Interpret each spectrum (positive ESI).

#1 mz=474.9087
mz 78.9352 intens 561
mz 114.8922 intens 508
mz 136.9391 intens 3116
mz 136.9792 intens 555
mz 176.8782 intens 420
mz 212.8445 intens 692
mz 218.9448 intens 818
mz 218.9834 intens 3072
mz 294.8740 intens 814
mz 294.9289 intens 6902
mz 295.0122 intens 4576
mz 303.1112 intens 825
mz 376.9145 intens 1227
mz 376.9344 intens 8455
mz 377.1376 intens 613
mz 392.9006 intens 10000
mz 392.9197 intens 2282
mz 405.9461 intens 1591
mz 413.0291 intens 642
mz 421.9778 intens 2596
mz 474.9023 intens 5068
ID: Likely inorganic or metal-containing ion. Confidence 0.65. Retention time: 26 s.

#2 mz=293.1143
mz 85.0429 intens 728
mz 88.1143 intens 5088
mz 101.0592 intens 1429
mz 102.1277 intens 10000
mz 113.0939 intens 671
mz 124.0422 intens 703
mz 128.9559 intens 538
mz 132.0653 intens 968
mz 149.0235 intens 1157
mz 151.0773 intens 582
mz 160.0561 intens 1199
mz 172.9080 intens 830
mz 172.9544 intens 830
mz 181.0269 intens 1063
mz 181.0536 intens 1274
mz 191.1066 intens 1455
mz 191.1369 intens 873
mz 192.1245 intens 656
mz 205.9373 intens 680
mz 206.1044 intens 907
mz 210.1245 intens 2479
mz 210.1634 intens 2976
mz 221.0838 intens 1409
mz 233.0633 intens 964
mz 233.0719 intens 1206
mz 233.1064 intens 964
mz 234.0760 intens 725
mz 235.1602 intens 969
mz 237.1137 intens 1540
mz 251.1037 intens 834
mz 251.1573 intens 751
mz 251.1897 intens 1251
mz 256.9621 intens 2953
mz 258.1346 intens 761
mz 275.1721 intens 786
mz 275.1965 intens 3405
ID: Fragments with one fitting formula: 132.0653 C5H10NO3+. No confident formula. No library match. Retention time: 27 s.

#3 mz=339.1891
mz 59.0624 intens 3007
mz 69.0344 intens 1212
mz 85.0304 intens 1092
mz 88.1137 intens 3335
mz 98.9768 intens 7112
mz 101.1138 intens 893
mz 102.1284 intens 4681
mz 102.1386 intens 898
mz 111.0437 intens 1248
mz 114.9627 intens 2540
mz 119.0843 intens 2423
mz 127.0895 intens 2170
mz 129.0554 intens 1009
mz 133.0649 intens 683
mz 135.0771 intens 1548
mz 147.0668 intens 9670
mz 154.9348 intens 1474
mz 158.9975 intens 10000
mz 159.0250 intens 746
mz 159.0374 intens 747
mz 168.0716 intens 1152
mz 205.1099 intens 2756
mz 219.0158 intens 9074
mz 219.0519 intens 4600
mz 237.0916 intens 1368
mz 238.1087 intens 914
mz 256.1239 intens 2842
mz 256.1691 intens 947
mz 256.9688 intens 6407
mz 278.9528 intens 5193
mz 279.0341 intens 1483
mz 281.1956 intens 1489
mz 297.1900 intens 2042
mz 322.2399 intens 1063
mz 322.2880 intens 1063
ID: Fragments with one fitting formula: 129.0554 C6H9O3+, 102.1284 C6H16N+, 69.0344 C4H5O+. No confident formula. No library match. Retention time: 30 s.

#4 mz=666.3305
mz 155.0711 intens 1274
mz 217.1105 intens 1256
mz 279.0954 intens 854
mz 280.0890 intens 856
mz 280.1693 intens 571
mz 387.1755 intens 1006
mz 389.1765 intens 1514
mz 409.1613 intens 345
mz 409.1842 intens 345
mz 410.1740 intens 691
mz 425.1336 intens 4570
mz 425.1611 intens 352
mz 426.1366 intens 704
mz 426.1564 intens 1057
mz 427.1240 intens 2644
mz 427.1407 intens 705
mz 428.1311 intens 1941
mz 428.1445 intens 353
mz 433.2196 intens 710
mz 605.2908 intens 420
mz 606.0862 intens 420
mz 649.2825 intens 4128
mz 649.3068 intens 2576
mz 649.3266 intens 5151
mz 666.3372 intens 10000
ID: Losses from the precursor: NH3 to 649.3068. Fragments with one fitting formula: 155.0711 C8H11O3+. No confident formula. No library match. Retention time: 32 s.

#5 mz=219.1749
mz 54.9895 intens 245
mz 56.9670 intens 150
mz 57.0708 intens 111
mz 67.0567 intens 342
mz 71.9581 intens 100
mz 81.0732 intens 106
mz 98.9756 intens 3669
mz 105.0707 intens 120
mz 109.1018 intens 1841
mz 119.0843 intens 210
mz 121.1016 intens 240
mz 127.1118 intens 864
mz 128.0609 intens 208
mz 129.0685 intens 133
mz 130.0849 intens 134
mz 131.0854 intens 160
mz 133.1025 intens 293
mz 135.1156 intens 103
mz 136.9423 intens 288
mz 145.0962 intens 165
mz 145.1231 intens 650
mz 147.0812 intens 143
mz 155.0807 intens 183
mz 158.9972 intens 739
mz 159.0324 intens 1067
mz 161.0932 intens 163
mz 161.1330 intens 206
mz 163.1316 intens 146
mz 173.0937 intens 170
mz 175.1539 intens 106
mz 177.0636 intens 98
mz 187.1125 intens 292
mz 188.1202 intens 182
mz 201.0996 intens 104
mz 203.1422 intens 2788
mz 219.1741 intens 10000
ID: Ion formula C15H23O+; adduct and structure open. This scan alone may not settle the call. Retention time: 32 s.

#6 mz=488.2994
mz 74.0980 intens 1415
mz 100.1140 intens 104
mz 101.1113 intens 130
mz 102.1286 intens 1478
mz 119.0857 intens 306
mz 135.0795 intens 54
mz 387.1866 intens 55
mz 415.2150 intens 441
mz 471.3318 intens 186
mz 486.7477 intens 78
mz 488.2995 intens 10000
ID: Fragments with one fitting formula: 119.0857 C9H11+, 102.1286 C6H16N+. No confident formula. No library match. Retention time: 35 s.

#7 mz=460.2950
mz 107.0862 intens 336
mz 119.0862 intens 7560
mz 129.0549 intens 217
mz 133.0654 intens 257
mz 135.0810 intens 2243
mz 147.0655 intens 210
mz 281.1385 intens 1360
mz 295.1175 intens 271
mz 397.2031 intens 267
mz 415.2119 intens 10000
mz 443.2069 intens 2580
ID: Fragments with one fitting formula: 135.0810 C9H11O+, 119.0862 C9H11+. No confident formula. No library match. Retention time: 44 s.

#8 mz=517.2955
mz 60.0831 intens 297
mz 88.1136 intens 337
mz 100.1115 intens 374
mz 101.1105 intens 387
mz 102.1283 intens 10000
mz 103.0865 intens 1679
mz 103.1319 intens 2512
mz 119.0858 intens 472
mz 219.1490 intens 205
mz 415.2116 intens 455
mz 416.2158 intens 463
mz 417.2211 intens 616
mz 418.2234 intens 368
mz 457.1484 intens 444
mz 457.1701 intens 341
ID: Fragments with one fitting formula: 103.0865 C4H11N2O+, 102.1283 C6H16N+. No confident formula. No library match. Retention time: 44 s.

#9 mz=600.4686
mz 89.0600 intens 151 <C4H9O2+>
mz 100.1132 intens 149
mz 133.0852 intens 404
mz 135.0767 intens 50
mz 143.1192 intens 129
mz 143.1564 intens 142
mz 177.1122 intens 409 <C8H17O4+>
mz 186.1573 intens 106
mz 221.1355 intens 106
mz 239.1566 intens 94
mz 274.2776 intens 90
mz 281.1376 intens 87 <C15H21O5+>
mz 309.1994 intens 129
mz 371.2220 intens 146
mz 371.2350 intens 58
mz 415.2018 intens 172
mz 415.2532 intens 1791 <C18H39O10+>
mz 415.2851 intens 88
mz 501.2720 intens 155
mz 539.1641 intens 60
mz 542.3000 intens 181
mz 542.3262 intens 91
mz 565.4377 intens 165
mz 583.4018 intens 84
mz 583.4376 intens 695
mz 600.4673 intens 10000 <precursor>
ID: Tentatively Polidocanol, CCCCCCCCCCCCOCCOCCOCCOCCOCCOCCOCCOCCOCCO or a related isomer (C30H62O10, [M+NH4]+). This scan alone may not settle the call. Confidence 0.53. Retention time: 62 s.
Ranked candidates for C30H62O10 [M+NH4]+: Polidocanol, CCCCCCCCCCCCOCCOCCOCCOCCOCCOCCOCCOCCOCCO (0.53); none of these (0.47)

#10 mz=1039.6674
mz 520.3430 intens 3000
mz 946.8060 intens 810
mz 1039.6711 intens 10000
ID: Best ion formula, uncertain: C52H101N2O14P2+. This ion alone may not settle the call. Retention time: 83 s.

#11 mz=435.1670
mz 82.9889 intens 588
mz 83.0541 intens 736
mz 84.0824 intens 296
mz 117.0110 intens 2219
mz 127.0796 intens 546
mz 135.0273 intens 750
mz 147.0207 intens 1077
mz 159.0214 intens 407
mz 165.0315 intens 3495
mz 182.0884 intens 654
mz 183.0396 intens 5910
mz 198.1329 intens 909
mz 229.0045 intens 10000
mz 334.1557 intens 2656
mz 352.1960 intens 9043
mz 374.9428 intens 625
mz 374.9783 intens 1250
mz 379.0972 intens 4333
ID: Best ion formula, uncertain: C19H33O7P2+. This scan alone may not settle the call. Retention time: 109 s.

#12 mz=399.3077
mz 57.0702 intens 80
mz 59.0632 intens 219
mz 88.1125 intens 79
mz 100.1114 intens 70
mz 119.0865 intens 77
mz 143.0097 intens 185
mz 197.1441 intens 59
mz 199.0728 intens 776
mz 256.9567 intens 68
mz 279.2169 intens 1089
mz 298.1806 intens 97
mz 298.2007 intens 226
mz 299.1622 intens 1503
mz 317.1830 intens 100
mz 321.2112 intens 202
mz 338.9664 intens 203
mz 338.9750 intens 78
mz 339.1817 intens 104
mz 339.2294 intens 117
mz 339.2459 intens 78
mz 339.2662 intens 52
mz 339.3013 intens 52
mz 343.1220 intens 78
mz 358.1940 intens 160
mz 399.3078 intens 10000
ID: Ion formula C21H44NaO5+; adduct and structure open. This ion alone may not settle the call. Retention time: 135 s.

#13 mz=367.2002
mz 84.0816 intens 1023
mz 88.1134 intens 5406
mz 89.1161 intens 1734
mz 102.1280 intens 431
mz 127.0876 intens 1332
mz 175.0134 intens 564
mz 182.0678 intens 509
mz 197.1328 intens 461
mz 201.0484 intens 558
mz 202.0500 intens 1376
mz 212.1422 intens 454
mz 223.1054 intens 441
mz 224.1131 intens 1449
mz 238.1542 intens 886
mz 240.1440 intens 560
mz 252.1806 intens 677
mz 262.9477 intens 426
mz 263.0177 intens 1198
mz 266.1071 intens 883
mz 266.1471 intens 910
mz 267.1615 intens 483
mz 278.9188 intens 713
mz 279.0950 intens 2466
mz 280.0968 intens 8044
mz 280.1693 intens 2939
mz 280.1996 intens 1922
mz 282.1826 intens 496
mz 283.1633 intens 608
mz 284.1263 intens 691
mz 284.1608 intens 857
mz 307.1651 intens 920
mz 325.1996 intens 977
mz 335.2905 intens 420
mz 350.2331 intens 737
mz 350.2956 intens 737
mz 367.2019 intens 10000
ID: Fragments with one fitting formula: 127.0876 C6H11N2O+, 102.1280 C6H16N+, 84.0816 C5H10N+. No confident formula. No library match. Retention time: 180 s.

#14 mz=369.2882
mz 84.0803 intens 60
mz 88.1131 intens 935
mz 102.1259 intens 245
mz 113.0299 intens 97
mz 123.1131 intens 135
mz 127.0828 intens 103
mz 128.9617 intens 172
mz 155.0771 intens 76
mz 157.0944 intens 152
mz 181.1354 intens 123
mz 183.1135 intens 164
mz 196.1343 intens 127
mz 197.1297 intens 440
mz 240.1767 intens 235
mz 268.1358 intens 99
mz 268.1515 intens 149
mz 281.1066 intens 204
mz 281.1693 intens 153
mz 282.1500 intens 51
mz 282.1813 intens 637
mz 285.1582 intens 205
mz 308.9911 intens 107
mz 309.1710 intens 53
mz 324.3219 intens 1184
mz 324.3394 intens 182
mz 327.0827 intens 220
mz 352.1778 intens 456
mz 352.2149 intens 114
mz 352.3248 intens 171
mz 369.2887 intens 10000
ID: Best ion formula, uncertain: C20H43NaO2P+. This ion alone may not settle the call. Retention time: 194 s.

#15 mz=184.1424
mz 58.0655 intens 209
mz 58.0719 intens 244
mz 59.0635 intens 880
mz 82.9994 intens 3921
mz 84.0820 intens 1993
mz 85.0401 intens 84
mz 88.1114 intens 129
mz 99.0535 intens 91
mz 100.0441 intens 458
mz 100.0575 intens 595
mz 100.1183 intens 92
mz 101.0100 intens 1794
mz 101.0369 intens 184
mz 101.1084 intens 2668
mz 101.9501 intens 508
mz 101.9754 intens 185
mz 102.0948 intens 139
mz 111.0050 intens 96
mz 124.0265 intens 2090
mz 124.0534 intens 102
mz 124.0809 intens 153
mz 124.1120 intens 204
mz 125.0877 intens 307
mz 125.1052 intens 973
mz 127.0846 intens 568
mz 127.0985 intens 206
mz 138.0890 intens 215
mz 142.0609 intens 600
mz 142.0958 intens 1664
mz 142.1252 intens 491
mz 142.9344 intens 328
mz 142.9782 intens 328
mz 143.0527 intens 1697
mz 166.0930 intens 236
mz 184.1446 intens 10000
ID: Losses from the precursor: C3H6 to 142.0958. Fragments with one fitting formula: 124.1120 C8H14N+, 101.1084 C5H13N2+, 58.0655 C3H8N+. No confident formula. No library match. Retention time: 210 s.

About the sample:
Organism or sample type: Homo sapiens
Sample: treatment: peak exercise; clinical group: scleroderma, high risk, borderline pulmonary pressures; material: plasma; method: reversed-phase LC-MS, positive mode, QTOF
Dataset: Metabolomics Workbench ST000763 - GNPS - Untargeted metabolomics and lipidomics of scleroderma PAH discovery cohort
